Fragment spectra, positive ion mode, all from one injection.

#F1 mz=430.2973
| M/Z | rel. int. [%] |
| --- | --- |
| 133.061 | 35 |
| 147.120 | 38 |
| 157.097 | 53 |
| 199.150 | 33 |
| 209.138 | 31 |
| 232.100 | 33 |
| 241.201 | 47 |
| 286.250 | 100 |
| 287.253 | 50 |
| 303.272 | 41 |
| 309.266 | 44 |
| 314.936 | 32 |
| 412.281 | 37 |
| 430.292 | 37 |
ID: Best ion formula, uncertain: C26H40NO4+. A better scan would help confirm this. Much of the strong signal is not assigned to this ion. Eluted at 5.2 min.

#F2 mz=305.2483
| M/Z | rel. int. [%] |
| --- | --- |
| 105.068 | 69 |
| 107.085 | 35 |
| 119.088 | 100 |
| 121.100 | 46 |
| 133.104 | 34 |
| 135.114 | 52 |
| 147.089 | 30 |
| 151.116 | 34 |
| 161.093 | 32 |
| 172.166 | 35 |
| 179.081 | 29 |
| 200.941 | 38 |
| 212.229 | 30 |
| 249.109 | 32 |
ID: Best ion formula, uncertain: C20H33O2+. A better scan would help confirm this. Much of the strong signal is not assigned to this ion. Eluted at 8.1 min.

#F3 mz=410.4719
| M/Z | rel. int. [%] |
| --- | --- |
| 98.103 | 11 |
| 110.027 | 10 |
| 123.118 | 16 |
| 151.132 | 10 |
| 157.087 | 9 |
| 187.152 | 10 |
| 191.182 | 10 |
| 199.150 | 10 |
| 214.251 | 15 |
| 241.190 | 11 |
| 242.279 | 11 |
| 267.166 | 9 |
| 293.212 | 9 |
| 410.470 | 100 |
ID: Best ion formula, uncertain: C28H60N+. Eluted at 8.7 min.

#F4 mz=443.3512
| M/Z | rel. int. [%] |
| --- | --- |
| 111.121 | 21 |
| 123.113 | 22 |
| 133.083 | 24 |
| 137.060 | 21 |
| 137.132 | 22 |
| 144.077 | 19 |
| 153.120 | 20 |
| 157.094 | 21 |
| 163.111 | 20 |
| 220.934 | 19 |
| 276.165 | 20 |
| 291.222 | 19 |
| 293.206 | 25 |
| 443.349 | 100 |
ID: Best ion formula, uncertain: C29H47O3+. Much of the strong signal is not assigned to this ion. Eluted at 8.7 min.

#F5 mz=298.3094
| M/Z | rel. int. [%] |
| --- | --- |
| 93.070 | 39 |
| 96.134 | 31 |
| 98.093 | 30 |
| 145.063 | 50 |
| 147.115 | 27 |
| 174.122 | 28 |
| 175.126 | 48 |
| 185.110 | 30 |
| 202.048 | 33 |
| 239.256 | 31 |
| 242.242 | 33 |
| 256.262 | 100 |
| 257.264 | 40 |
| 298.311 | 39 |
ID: Best ion formula, uncertain: C19H40NO+. Much of the strong signal is not assigned to this ion. Eluted at 8.7 min.

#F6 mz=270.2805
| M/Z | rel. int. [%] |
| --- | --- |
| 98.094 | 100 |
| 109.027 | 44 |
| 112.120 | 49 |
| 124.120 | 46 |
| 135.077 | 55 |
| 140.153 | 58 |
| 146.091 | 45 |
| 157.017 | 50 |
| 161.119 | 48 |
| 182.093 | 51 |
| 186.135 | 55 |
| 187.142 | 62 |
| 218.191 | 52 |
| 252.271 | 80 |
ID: Best ion formula, uncertain: C17H36NO+. A better scan would help confirm this. Much of the strong signal is not assigned to this ion. Eluted at 9.0 min.

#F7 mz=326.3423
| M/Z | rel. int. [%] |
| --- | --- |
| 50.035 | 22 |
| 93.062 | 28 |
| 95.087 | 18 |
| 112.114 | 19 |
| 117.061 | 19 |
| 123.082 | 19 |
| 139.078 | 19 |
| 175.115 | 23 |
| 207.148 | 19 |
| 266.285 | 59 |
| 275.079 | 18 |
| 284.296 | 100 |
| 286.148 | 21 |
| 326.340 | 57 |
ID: Best ion formula, uncertain: C21H44NO+. Much of the strong signal is not assigned to this ion. Eluted at 9.4 min.

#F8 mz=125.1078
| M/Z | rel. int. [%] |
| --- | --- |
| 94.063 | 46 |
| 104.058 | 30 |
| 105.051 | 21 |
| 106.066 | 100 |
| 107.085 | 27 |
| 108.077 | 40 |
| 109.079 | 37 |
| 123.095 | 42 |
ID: Best ion formula, uncertain: C7H13N2+. Much of the strong signal is not assigned to this ion. Eluted at 12.3 min.

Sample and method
Organisms in the study include: Acropora, Porites
MS platform: maXis
Preparation in this study: Tissue discs extracted in 70% methanol/30% water; Bruker maXis qTOF, water-acetonitrile gradient with 0.1% formic acid, 0.5 ml/min, positive mode data-dependent MS/MS.
Sample: extract: 70% methanol; material: coral or algae tissue disc; method: maXis qTOF positive mode; transect sample: D; setting: Millennium island
Title: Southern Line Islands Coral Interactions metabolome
